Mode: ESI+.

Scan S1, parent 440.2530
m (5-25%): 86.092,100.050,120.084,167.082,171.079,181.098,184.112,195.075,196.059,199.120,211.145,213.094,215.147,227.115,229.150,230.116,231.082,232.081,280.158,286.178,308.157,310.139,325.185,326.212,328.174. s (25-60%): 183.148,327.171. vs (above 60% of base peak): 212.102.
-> C20H34N5O6+; most likely C20H33N5O6 as [M+H]+. No structure assigned. A better scan would help confirm this. (p = 0.86). RT 2.0 min.
Peak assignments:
100.050 C3H6N3O+
167.082 C8H11N2O2+
181.098 C9H13N2O2+
184.112 C13H14N+
195.075 C9H11N2O3+
196.059 C9H10NO4+
199.120 C8H15N4O2+
211.145 C11H19N2O2+
212.102 C9H14N3O3+
227.115 C9H15N4O3+
231.082 C17H11O+
310.139 C14H20N3O5+ (loss of C6H14N2O)
325.185 C15H25N4O4+ (loss of C5H9NO2)
327.171 C19H23N2O3+ (loss of CH11N3O3)
Ranked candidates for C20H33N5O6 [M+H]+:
CCC(C)C(N)C(=O)N1CCCC1C(=O)NC(CC(N)=O)C(=O)N1CCCC1C(=O)O (in silico) 0.05
CC(C)CC(N)C(=O)N1CCCC1C(=O)NC(CC(N)=O)C(=O)N1CCCC1C(=O)O (in silico) 0.05
none of these 0.90

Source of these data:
Species: Pseudomonas aeruginosa
MS platform: microTOF LC
Extract: ethyl acetate/methanol
Genotype: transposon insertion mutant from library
Strain: PA14
Study: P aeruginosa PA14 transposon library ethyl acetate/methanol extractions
